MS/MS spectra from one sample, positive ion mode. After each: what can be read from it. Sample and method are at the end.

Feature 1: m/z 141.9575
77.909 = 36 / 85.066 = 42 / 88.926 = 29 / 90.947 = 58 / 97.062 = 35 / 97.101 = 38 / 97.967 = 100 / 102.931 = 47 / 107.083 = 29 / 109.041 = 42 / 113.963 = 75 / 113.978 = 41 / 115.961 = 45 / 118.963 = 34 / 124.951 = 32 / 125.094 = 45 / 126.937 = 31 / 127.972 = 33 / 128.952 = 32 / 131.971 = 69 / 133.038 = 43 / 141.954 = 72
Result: Likely inorganic or metal-containing ion. It comes off at 0.8 min.

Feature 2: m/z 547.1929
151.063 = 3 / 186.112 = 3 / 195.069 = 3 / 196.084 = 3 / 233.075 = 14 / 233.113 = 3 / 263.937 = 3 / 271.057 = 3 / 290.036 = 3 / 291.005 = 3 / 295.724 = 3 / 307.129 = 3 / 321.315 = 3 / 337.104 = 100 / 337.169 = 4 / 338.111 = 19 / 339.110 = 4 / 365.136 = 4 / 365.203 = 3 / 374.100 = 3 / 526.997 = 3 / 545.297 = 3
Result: Ranked ion formulas (unconfirmed): C26H31N2O11+ (78% of fragment height). It comes off at 0.9 min.

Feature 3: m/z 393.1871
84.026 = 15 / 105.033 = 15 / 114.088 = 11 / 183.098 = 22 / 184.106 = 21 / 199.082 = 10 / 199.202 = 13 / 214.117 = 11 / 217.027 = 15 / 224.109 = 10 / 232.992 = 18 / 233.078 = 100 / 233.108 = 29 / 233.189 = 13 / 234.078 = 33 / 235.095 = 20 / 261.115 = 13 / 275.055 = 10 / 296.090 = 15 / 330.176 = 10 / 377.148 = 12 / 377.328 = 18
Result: No annotation. It comes off at 1.3 min.

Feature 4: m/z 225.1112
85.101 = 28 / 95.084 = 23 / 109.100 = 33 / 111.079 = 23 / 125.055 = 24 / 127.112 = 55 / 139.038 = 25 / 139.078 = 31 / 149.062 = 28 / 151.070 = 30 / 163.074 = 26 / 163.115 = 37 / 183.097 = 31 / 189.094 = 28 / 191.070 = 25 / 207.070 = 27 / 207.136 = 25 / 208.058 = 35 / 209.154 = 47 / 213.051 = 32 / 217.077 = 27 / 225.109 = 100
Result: Small ions: 127.112 C8H15O+, 109.100 C8H13+, 85.101 C6H13+. It comes off at 1.4 min.

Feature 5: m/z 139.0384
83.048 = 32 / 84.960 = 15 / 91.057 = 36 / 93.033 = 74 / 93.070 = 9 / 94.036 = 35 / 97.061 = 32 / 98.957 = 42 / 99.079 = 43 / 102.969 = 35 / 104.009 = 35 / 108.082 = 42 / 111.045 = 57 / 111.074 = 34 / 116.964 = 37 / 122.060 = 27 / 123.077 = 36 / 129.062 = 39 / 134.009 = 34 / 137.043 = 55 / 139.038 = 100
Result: Tentative composition C7H7O3+. A better scan would help confirm this. Much of the strong signal is not assigned to this ion. It comes off at 1.5 min.

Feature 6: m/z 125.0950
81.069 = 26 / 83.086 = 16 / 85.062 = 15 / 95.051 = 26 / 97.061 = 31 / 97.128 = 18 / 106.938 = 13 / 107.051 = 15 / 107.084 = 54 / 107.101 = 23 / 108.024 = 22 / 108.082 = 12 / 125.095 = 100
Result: Neutral losses: H2O to 107.084. Small ions: 81.069 C6H9+. It comes off at 1.6 min.

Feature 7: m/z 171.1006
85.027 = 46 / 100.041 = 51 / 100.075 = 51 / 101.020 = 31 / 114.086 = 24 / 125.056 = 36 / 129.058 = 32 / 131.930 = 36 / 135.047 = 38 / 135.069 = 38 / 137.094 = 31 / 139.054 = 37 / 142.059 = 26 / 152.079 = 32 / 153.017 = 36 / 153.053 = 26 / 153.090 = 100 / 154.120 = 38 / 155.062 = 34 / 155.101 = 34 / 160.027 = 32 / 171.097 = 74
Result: Neutral losses: H2O to 153.090. Small ions: 85.027 C4H5O2+. It comes off at 1.7 min.

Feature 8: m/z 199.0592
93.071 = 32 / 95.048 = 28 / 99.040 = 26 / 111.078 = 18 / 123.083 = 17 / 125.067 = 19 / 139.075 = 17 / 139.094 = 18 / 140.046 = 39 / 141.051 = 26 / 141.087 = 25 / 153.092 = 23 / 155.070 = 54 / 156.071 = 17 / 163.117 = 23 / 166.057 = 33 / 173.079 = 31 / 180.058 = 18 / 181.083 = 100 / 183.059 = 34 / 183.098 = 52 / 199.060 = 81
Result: Composition C9H11O5+; not identified further. A better scan would help confirm this. Much of the strong signal is not assigned to this ion. It comes off at 1.9 min.

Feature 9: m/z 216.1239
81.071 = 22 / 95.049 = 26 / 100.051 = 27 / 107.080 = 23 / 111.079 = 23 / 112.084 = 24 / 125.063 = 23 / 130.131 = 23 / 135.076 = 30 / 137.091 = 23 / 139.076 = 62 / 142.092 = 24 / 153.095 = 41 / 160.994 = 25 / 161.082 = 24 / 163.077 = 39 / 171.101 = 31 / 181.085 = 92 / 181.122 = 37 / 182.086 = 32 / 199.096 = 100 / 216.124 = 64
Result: Neutral losses: NH3 to 199.096, H2O + NH3 to 181.085, CH3NO to 171.101. Small ions: 95.049 C6H7O+. It comes off at 2.3 min.

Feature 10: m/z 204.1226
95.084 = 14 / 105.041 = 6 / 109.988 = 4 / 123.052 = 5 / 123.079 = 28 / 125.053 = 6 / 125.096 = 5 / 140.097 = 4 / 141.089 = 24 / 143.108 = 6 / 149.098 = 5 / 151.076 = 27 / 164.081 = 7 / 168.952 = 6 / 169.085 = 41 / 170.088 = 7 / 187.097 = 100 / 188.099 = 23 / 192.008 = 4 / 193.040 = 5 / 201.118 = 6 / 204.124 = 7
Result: Composition C9H18NO4+; not identified further. A better scan would help confirm this. It comes off at 2.3 min.

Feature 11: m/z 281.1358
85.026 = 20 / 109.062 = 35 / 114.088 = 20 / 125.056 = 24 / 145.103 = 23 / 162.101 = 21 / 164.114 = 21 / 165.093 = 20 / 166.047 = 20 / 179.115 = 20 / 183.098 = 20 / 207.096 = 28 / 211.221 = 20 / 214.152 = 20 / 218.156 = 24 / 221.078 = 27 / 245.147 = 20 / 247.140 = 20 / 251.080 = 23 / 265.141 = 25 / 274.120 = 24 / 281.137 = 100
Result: Tentative composition C13H22NaO5+. This ion alone may not settle the call. It comes off at 2.4 min.

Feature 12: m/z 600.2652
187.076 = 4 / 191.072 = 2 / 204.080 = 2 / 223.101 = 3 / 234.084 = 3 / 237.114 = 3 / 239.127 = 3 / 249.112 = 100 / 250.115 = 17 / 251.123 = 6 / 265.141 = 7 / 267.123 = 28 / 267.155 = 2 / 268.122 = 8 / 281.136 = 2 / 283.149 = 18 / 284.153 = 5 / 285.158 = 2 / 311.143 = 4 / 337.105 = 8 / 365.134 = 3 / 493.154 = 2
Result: Tentatively Lyoniresinol 9'-glucoside, COc1cc(C2c3c(cc(OC)c(O)c3OC)CC(CO)C2COC2OC(CO)C(O)C(O)C2O)cc(OC)c1O or a related isomer (C28H38O13, [M+NH4]+). Class: Lignan glycosides. It comes off at 2.6 min.
Ranked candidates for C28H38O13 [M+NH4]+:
Lyoniresinol 9'-glucoside, COc1cc(C2c3c(cc(OC)c(O)c3OC)CC(CO)C2COC2OC(CO)C(O)C(O)C2O)cc(OC)c1O 0.54
Lyoniresinol 9-glucoside, COc1cc(C2c3c(cc(OC)c(O)c3OC)CC(COC3OC(CO)C(O)C(O)C3O)C2CO)cc(OC)c1O 0.17
other 0.29
Peak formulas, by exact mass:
249.112 C14H17O4+
267.123 C14H19O5+

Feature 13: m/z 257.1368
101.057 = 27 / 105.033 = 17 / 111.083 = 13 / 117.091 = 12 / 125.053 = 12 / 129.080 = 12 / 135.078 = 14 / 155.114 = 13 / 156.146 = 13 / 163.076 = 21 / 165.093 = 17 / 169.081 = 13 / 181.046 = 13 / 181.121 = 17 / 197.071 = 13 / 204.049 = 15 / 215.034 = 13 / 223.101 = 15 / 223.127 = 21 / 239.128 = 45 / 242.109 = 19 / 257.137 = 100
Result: Small ions: 117.091 C6H13O2+. It comes off at 2.7 min.

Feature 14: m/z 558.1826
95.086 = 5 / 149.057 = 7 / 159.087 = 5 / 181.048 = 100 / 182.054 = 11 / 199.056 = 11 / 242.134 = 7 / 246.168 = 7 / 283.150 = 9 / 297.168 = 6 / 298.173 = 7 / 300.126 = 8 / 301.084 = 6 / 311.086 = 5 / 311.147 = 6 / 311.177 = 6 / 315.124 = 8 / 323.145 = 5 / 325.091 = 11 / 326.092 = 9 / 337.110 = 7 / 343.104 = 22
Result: Tentative composition C24H32NO14+. A better scan would help confirm this. It comes off at 2.8 min.
Peak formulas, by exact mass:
95.086 C7H11+
181.048 C9H9O4+
246.168 C12H24NO4+
297.168 C16H25O5+
300.126 C10H22NO9+
301.084 C20H13O3+
311.147 C16H23O6+
325.091 C15H17O8+
337.110 C13H21O10+
343.104 C18H17NO6+•

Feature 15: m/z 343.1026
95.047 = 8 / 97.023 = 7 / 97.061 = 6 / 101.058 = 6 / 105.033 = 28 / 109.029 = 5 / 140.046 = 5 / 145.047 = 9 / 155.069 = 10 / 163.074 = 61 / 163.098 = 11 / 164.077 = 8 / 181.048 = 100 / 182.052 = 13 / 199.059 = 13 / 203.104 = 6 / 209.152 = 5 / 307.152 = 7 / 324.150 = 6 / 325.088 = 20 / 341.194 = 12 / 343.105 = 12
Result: Tentative composition C15H19O9+. A better scan would help confirm this. It comes off at 2.9 min.
Peak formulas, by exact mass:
105.033 C7H5O+
109.029 C6H5O2+
155.069 C8H11O3+ (loss of C7H8O6)
163.074 C10H11O2+ (loss of C5H8O7)
181.048 C9H9O4+ (loss of C6H10O5)
199.059 C9H11O5+ (loss of C6H8O4)
343.105 C15H19O9+ precursor

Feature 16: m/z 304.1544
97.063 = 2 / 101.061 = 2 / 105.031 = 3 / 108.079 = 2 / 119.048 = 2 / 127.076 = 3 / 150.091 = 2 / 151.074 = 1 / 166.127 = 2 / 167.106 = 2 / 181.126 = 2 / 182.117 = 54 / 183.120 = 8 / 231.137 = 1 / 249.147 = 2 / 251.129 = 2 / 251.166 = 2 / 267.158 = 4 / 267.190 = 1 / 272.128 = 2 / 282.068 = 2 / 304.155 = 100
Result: Tentatively Cocaine, COC(=O)C1C(OC(=O)c2ccccc2)CC2CCC1N2C or a related isomer (C17H21NO4, [M+H]+). Class: Benzene and substituted derivatives. It comes off at 2.9 min.
Ranked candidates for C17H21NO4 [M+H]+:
CCOC(=O)C1C2CCC(CC1OC(=O)c1ccccc1)N2 0.29
Cocaine, COC(=O)C1C(OC(=O)c2ccccc2)CC2CCC1N2C 0.29
other 0.42
Peak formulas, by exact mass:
150.091 C9H12NO+ (loss of C8H10O3)
182.117 C10H16NO2+ (loss of C7H6O2)
304.155 C17H22NO4+ precursor

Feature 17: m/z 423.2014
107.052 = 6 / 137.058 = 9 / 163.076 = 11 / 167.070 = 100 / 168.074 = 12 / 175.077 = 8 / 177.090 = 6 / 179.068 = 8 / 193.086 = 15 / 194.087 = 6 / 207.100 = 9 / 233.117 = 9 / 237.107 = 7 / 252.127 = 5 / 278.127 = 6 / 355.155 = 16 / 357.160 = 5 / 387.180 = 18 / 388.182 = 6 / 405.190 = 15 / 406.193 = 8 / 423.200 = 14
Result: [M+H]+ of C22H30O8; best candidate, uncertain: 5,5'-Dimethoxysecoisolariciresinol, COc1cc(CC(CO)C(CO)Cc2cc(OC)c(O)c(OC)c2)cc(OC)c1O. Class: Dibenzylbutane lignans. It comes off at 3.1 min.
Ranked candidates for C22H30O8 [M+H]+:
5,5'-Dimethoxysecoisolariciresinol, COc1cc(CC(CO)C(CO)Cc2cc(OC)c(O)c(OC)c2)cc(OC)c1O 0.55
other 0.45
Peak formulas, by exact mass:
137.058 C8H9O2+
167.070 C9H11O3+
177.090 C11H13O2+
193.086 C11H13O3+
207.100 C12H15O3+
233.117 C14H17O3+ (loss of C8H14O5)
355.155 C21H23O5+ (loss of CH8O3)
387.180 C22H27O6+ (loss of 2 H2O)
405.190 C22H29O7+ (loss of H2O)
423.200 C22H31O8+ precursor

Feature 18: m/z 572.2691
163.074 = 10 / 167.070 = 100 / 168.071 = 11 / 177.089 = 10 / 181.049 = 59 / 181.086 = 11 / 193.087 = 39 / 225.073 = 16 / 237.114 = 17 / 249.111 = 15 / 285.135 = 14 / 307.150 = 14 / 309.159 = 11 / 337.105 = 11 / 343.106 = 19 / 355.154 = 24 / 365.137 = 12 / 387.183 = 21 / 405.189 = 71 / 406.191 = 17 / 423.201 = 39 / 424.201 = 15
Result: Tentative composition C27H42NO12+. It comes off at 3.1 min.
Peak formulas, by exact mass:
163.074 C10H11O2+
167.070 C9H11O3+
181.049 C9H9O4+
181.086 C10H13O3+
193.087 C14H11N+•
237.114 C16H15NO+•
249.111 C14H17O4+
285.135 C17H19NO3+•
387.183 C15H31O11+ (loss of C12H11NO)
405.189 C22H29O7+ (loss of C5H13NO5)
423.201 C22H31O8+ (loss of C5H11NO4)

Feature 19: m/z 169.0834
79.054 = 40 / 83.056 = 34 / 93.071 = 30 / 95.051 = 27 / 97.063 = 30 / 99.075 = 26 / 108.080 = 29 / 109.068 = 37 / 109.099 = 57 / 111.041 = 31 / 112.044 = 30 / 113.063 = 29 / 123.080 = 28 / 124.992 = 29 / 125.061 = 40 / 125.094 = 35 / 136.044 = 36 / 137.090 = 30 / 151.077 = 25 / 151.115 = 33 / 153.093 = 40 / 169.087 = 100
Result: Neutral losses: CO2 to 125.094. It comes off at 3.1 min.

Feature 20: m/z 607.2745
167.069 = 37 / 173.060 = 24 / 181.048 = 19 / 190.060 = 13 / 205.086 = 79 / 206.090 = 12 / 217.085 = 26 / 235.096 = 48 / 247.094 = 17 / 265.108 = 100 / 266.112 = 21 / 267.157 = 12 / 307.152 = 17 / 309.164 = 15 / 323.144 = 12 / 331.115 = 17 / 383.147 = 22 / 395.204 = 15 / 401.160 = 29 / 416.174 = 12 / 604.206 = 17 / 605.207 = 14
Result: Likely formula C31H42O12 ([M+H]+, ion C31H43O12+). It comes off at 3.2 min.
Peak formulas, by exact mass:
167.069 C9H11O3+
173.060 C11H9O2+
181.048 C9H9O4+
205.086 C12H13O3+
217.085 C13H13O3+
235.096 C13H15O4+
247.094 C14H15O4+
265.108 C14H17O5+
267.157 C15H23O4+
307.152 C17H23O5+
309.164 C24H21+
331.115 C18H19O6+
383.147 C22H23O6+
395.204 C21H31O7+

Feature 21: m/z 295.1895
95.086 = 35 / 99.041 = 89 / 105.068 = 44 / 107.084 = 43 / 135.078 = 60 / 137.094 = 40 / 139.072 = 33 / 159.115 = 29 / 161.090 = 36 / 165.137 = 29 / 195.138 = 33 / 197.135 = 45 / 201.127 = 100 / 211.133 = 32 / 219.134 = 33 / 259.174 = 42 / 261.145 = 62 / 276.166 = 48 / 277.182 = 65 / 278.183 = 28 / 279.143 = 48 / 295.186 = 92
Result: Small ions: 107.084 C8H11+. It comes off at 3.3 min.

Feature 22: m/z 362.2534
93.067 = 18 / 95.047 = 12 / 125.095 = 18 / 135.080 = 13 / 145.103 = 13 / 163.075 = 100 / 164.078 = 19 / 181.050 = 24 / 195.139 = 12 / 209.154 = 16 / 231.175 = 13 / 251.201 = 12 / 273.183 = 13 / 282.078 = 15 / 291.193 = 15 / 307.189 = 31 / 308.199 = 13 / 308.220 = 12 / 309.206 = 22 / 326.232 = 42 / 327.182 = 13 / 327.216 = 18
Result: Composition C18H36NO6+; not identified further. A better scan would help confirm this. It comes off at 3.4 min.

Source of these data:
Sample origin: Homo sapiens
Acquired on: maXis
Preparation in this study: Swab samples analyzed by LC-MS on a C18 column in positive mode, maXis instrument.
Material: skin swab, eye
Method: C18 column, positive mode, maXis
Study: Surferbiome London
Tags: surferbiome, american gut
